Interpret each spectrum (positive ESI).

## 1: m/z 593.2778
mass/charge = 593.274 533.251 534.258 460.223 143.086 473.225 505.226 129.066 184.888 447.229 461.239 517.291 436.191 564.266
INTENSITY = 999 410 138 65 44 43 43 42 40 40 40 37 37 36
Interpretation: Low-mass fragments fit 143.086 C11H11+, 129.066 C5H9N2O2+. Retention time: 454 s.

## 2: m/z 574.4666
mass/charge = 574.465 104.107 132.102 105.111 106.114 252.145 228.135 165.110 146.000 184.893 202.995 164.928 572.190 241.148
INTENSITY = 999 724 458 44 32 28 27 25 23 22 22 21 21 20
annotation = [C32H64NO7+ (precursor)] [C5H14NO+] [C6H14NO2+] - - - - - - - - - - -
Interpretation: Tentative composition C32H64NO7+. Class: Organonitrogen compounds. A better scan would help confirm this. (p = 0.88). Retention time: 488 s.

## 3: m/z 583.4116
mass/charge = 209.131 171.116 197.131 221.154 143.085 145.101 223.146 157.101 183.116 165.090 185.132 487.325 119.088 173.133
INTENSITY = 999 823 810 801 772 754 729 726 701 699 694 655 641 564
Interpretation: Low-mass fragments fit 173.133 C13H17+, 157.101 C12H13+, 145.101 C11H13+. Retention time: 478 s.

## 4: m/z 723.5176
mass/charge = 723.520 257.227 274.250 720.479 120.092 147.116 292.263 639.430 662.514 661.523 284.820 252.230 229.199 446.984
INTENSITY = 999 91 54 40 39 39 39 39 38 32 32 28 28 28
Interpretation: No annotation. Retention time: 513 s.

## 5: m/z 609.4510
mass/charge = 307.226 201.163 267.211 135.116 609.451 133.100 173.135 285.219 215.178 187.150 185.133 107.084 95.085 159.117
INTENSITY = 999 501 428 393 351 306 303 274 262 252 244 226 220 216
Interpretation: The ion is C39H61O5+. A better scan would help confirm this. Retention time: 472 s.

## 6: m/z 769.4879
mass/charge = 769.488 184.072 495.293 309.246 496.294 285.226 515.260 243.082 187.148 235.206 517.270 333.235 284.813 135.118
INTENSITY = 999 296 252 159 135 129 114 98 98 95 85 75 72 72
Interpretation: Low-mass fragments fit 135.118 C10H15+. Retention time: 519 s.

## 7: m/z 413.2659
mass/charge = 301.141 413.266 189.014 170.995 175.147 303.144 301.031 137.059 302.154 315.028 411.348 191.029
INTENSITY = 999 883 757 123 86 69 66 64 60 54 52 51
annotation = [C16H22NaO4+] [C24H38NaO4+ (precursor)] - - [C13H19+] - - - - - - -
Interpretation: [M+Na]+ of C24H38O4; a weak lead is Dioctyl Phthalate, CCCCCCCCOC(=O)c1ccccc1C(=O)OCCCCCCCC or something close to it. (p = 0.56). Retention time: 505 s.
Chance of each structure for C24H38O4 [M+Na]+: Dioctyl Phthalate, CCCCCCCCOC(=O)c1ccccc1C(=O)OCCCCCCCC 56% | Diisooctyl phthalate, CC(C)CCCCCOC(=O)c1ccccc1C(=O)OCCCCCC(C)C 13% | not listed 31%

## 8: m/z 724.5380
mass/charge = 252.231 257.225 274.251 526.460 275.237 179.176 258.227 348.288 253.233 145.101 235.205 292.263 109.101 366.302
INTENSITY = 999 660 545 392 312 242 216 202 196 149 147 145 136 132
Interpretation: The ion is C41H74NO9+. Retention time: 505 s.

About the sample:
Species named by the depositors: Coral
MS platform: Q Exactive
Project: Coral Organelles
